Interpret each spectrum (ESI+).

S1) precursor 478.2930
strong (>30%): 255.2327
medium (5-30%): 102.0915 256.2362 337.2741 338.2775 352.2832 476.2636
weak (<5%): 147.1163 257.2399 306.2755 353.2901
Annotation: Mass differences fit C2H8NO4P to 337.2741. Best ion formula, uncertain: C23H45NO7P+. Class: Glycerophospholipids. Eluted at 373 s.

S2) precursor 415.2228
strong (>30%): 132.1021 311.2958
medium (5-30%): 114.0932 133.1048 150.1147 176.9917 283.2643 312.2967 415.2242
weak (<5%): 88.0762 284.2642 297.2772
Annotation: Best ion formula, uncertain: C19H37NaO6P+. Another ion of the same compound would help confirm this. Much of the strong signal is not assigned to this ion. Eluted at 438 s.

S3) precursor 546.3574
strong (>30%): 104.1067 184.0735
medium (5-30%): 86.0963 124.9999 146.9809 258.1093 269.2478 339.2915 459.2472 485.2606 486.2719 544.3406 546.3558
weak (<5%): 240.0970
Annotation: Likely formula C28H52NO7P ([M+H]+, ion C28H53NO7P+). Eluted at 389 s.

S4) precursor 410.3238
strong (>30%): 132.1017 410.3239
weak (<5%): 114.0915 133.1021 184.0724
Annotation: Likely formula C22H45NO4 ([M+Na]+, ion C22H45NNaO4+). Eluted at 402 s.
Possible structures for C22H45NO4 [M+Na]+ (probability): 0.46 2-[bis(2-hydroxyethyl)amino]ethyl hexadecanoate, CCCCCCCCCCCCCCCC(=O)OCCN(CCO)CCO; 0.54 none of these

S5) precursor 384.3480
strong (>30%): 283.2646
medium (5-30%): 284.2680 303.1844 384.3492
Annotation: Best ion formula, uncertain: C23H46NO3+. Eluted at 428 s.

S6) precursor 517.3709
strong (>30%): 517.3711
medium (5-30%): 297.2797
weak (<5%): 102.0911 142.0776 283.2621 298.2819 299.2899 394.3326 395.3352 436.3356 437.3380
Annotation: Best ion formula, uncertain: C26H54NaO8+. Another ion of the same compound would help confirm this. Eluted at 431 s.

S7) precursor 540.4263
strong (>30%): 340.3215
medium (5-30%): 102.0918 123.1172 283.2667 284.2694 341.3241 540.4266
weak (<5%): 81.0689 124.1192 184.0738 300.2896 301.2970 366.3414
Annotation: Fragment formulas: 340.3215 C21H42NO2+, 300.2896 C18H38NO2+, 123.1172 C9H15+, 102.0918 C5H12NO+. Likely formula C31H57NO6 ([M+H]+, ion C31H58NO6+). Eluted at 439 s.
Possible structures for C31H57NO6 [M+H]+ (probability): 0.23 CCCCCCCCCCCCCCCC(=O)OCCN1C(C)(C)CC(OC(=O)CCC(=O)O)CC1(C)C (in silico); 0.77 none of these

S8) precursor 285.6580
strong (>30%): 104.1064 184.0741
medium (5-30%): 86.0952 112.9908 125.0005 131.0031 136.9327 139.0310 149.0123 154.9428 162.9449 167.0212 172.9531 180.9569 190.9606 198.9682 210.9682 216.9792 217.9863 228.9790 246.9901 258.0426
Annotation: Reads as inorganic or metal-containing ion. A better scan would help confirm this. Eluted at 386 s.

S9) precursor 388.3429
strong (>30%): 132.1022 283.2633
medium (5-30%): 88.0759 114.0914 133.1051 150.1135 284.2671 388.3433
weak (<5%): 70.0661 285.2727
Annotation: Likely 2-[bis(2-hydroxyethyl)amino]ethyl hexadecanoate, CCCCCCCCCCCCCCCC(=O)OCCN(CCO)CCO or a close isomer (C22H45NO4, [M+H]+). Class: Fatty Acyls. Eluted at 401 s.
Possible structures for C22H45NO4 [M+H]+ (probability): 0.71 2-[bis(2-hydroxyethyl)amino]ethyl hexadecanoate, CCCCCCCCCCCCCCCC(=O)OCCN(CCO)CCO; 0.29 none of these

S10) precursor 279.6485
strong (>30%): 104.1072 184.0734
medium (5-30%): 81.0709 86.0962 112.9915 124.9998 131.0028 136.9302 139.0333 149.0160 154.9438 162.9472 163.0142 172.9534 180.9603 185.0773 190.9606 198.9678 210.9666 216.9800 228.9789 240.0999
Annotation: Unknown. Eluted at 374 s.

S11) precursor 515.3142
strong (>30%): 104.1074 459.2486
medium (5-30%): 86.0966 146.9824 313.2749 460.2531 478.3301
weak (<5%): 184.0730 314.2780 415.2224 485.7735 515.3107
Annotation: By mass alone: 104.1074 C5H14NO+, 86.0966 C5H12N+. Commonly read as 104.1074 (choline), though other structures fit. Eluted at 386 s.

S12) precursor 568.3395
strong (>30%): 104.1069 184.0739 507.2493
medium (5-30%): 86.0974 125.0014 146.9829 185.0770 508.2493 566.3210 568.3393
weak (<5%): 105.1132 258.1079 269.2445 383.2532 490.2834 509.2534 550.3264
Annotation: Likely the lipid LPC 22:6 (C30H50NO7P, [M+H]+). A better scan would help confirm this. Eluted at 376 s.

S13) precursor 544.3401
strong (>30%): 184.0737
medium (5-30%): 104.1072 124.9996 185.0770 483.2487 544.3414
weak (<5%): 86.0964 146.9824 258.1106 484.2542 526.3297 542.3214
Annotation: Main product ions: 184.0737 C5H15NO4P+, 104.1072 C5H14NO+. Likely the lipid LPC 20:4 (C28H50NO7P, [M+H]+). Eluted at 375 s.

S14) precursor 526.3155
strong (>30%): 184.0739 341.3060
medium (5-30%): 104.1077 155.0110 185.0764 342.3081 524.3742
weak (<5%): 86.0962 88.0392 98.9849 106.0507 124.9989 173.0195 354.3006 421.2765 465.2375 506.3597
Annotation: Tentatively the lipid LPS 18:0 (C24H48NO9P, [M+H]+). Eluted at 419 s.

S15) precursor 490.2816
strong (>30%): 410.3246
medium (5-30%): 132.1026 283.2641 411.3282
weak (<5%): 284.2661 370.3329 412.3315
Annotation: Mass differences fit SO3 to 410.3246. Peaks explained: 410.3246 C22H45NNaO4+, 283.2641 C18H35O2+, 132.1026 C6H14NO2+. Likely formula C22H45NO7S ([M+Na]+, ion C22H45NNaO7S+). Eluted at 414 s.
Possible structures for C22H45NO7S [M+Na]+ (probability): 0.20 CCCCCCCCCCCCCCCC(=O)OCCN(CCO)CCOS(=O)(=O)O (in silico); 0.80 none of these

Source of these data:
Organism: Mus musculus
Mass spectrometer: impact
Preparation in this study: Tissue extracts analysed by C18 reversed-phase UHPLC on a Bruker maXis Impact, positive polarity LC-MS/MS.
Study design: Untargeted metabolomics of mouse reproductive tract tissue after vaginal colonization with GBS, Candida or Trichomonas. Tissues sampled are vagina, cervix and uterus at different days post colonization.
Treatment: Candida colonization
Method: C18 RP-UHPLC positive maXis Impact
Material: vagina
